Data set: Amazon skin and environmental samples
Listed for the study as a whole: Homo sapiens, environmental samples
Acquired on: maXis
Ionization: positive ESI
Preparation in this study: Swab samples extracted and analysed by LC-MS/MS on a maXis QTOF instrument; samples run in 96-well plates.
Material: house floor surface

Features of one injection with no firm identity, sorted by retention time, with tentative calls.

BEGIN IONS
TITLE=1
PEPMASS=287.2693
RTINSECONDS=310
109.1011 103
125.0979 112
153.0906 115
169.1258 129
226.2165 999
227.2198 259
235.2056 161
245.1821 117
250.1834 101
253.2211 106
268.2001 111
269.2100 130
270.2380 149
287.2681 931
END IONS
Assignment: Ion formula probably C16H35N2O2+.

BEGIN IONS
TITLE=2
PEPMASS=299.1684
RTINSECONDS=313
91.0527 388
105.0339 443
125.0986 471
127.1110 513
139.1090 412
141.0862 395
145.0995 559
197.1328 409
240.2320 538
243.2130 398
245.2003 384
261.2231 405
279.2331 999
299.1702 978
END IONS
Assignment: Not annotated.

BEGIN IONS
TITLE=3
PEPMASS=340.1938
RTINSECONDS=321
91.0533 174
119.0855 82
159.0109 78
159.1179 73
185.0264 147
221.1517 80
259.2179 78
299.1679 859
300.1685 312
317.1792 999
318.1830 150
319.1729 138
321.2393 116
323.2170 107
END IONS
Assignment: Fragments with one fitting formula: 119.0855 C9H11+.

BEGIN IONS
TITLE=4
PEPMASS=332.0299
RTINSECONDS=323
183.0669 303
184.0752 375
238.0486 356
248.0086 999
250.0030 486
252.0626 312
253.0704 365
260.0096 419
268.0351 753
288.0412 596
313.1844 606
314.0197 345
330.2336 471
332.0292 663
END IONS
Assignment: Neutral losses: H2O to 314.0197, CO2 to 288.0412.

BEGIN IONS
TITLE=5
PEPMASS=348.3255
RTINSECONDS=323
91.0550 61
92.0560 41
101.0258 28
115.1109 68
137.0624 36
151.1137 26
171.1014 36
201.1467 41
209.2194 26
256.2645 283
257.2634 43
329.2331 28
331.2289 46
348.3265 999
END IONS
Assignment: Ion formula probably C23H42NO+.
Peaks:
  m/z 91.0550 C7H7+
  m/z 115.1109 C7H15O+
  m/z 256.2645 C16H34NO+ loss of C7H8
  m/z 348.3265 C23H42NO+ (precursor)

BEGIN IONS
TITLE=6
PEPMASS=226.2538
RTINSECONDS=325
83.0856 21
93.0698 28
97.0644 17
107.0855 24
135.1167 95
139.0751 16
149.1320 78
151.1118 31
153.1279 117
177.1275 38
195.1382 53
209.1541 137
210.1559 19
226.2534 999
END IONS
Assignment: Fragments with one fitting formula: 83.0856 C6H11+.

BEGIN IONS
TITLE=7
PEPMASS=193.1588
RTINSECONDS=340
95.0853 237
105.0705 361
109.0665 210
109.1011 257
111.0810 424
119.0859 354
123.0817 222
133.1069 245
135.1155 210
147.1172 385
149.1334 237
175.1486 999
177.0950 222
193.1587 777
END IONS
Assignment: C13H21O+; most likely C13H20O as [M+H]+. No structure assigned.

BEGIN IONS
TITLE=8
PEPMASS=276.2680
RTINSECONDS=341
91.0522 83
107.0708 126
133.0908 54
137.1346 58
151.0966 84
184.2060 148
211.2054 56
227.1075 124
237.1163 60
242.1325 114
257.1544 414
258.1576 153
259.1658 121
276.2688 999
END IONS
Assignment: Ion formula probably C19H34N+. This scan alone may not settle the call.

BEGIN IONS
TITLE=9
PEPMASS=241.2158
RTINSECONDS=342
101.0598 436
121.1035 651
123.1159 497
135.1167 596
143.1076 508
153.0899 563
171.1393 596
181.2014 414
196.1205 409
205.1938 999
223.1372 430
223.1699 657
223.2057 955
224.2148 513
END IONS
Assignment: The ion is C15H29O2+. Much of the strong signal is not assigned to this ion.

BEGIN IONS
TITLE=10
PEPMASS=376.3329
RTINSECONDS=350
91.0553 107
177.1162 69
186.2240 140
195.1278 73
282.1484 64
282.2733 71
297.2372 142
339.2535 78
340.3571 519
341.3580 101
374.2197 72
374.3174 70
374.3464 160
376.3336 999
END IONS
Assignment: Neutral losses: HCl to 340.3571. Fragments with one fitting formula: 91.0553 C7H7+. Commonly read as 91.0553 (benzyl or tropylium), though other structures fit.

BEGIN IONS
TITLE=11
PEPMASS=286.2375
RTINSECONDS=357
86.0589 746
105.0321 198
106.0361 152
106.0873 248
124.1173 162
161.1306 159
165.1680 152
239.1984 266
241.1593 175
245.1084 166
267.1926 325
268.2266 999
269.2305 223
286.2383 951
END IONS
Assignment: Ion formula probably C16H32NO3+.

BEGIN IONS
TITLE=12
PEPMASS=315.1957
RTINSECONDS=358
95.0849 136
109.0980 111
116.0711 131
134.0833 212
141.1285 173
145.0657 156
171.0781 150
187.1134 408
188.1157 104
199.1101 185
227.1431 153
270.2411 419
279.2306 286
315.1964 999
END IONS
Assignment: C20H27O3+; most likely C20H26O3 as [M+H]+. No structure assigned.

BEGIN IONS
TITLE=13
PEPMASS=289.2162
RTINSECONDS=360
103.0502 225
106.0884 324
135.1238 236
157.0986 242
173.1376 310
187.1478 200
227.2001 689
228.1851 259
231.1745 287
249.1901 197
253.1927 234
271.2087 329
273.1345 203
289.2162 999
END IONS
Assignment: The ion is C19H29O2+. Much of the strong signal is not assigned to this ion.

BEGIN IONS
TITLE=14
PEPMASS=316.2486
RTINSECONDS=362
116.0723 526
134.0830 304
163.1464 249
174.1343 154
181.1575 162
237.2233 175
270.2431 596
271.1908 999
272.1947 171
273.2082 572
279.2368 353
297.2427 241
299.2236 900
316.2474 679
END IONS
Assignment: The ion is C17H34NO4+. This scan alone may not settle the call.

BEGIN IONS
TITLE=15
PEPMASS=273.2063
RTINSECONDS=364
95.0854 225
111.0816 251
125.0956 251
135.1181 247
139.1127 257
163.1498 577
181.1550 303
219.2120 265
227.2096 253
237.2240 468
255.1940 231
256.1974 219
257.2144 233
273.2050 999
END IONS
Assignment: Ion formula probably C15H29O4+. Possibly formed in the source.

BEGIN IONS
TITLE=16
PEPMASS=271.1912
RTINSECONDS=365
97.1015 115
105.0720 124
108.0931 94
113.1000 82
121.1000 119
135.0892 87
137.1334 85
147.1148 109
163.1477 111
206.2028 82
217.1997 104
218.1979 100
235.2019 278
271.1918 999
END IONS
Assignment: Ion formula probably C15H27O4+. Possibly formed in the source.

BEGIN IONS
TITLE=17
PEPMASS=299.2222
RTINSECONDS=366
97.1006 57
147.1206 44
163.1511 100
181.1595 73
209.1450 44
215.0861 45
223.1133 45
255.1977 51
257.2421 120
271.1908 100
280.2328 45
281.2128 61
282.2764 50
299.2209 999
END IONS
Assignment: The ion is C17H31O4+. This ion alone may not settle the call.

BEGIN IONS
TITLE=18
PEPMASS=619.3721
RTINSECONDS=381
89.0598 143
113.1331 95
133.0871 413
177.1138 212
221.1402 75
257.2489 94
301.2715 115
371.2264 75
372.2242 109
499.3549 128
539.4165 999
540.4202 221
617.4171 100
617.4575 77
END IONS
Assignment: C28H59O12S+; most likely C28H58O12S as [M+H]+. No structure assigned.

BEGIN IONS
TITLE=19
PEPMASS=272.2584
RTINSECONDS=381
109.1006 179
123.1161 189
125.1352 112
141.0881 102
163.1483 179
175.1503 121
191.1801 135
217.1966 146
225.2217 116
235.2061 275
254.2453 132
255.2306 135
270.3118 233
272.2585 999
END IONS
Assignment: Ion formula probably C16H34NO2+.

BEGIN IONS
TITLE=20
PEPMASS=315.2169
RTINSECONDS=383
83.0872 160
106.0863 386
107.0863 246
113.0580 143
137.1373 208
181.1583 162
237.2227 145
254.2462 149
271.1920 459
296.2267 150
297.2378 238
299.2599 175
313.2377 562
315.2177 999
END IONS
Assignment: Ion formula probably C17H31O5+. This spectrum alone may not be enough to confirm it. Much of the strong signal is not assigned to this ion.

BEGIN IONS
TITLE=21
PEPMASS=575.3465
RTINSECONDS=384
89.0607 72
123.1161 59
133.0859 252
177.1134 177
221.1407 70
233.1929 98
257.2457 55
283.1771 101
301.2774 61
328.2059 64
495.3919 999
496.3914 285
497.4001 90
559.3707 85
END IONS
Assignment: Tentatively CCCCCCCCCCCCOCCOCCOCCOCCOCCOCCOCCOS(=O)(=O)O or a related isomer (C26H54O11S, [M+H]+). This scan alone may not settle the call.
Peaks:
  m/z 89.0607 C4H9O2+
  m/z 123.1161 C9H15+
  m/z 133.0859 C6H13O3+
  m/z 233.1929 C13H29OS+
  m/z 495.3919 C26H55O8+ loss of SO3
Candidates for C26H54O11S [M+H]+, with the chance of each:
  66% CCCCCCCCCCCCOCCOCCOCCOCCOCCOCCOCCOS(=O)(=O)O
  34% something else

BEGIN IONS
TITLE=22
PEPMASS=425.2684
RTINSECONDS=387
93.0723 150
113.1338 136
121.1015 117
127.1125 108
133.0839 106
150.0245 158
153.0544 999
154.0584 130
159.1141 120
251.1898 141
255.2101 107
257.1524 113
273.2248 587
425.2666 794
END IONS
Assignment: Ion formula probably C27H37O4+.

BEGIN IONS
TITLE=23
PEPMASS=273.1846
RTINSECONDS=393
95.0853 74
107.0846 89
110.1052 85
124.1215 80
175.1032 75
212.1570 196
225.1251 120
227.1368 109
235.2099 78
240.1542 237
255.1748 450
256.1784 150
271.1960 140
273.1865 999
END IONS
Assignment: Tentatively Galaxolidone, CC1COC(=O)c2cc3c(cc21)C(C)(C)C(C)C3(C)C (C18H24O2, [M+H]+).

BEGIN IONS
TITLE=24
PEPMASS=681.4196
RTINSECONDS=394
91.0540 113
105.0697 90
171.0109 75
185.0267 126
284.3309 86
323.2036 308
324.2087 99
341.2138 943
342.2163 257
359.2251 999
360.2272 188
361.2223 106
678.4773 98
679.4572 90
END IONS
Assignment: The ion at 341.2138 would be the monomer if this is a proton-bound dimer. Fragments with one fitting formula: 105.0697 C8H9+, 91.0540 C7H7+.

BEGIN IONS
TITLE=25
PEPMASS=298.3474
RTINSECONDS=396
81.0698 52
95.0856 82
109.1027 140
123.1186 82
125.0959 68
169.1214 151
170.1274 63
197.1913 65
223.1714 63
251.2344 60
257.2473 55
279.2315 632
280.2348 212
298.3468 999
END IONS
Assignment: Ion formula probably C20H44N+.

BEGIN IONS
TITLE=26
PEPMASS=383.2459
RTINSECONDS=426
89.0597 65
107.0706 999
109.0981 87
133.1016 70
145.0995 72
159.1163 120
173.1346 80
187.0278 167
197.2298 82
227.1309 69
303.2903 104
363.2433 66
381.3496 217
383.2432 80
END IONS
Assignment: Neutral losses: SO3 to 303.2903. Fragments with one fitting formula: 159.1163 C12H15+, 133.1016 C10H13+, 107.0706 C4H11O3+, 89.0597 C4H9O2+.

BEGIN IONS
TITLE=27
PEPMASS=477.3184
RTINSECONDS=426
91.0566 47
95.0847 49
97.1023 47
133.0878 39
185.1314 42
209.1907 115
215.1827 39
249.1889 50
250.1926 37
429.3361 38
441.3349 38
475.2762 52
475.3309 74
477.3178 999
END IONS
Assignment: No annotation.

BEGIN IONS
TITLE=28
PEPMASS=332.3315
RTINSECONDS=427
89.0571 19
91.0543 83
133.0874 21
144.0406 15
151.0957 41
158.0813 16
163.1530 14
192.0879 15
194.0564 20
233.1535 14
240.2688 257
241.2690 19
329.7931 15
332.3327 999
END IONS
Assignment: Tentatively Benzyl-dimethyl-tetradecylammonium, CCCCCCCCCCCCCC[N+](C)(C)Cc1ccccc1 or a related isomer (C23H42N, [M]+). Class: Benzene and substituted derivatives.
Peaks:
  m/z 91.0543 C7H7+
  m/z 240.2688 C16H34N+ loss of C7H8
  m/z 332.3327 C23H42N+ (precursor)
Candidates, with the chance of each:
  62% Benzyl-dimethyl-tetradecylammonium, CCCCCCCCCCCCCC[N+](C)(C)Cc1ccccc1 as [M]+
  3% N-benzylhexadecan-1-amine, CCCCCCCCCCCCCCCCNCc1ccccc1 as [M+H]+
  35% something else

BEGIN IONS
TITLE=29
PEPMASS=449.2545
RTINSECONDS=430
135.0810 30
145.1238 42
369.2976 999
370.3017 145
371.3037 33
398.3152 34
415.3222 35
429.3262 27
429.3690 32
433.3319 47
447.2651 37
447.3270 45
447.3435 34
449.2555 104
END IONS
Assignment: Ion formula probably C20H42NaO7S+. This scan alone may not settle the call.
Peaks:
  m/z 369.2976 C20H42NaO4+ loss of SO3
  m/z 449.2555 C20H42NaO7S+ (precursor)
Candidates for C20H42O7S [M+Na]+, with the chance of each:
  24% 2-[2-(2-tetradecoxyethoxy)ethoxy]ethyl hydrogen sulfate, CCCCCCCCCCCCCCOCCOCCOCCOS(=O)(=O)O
  76% something else
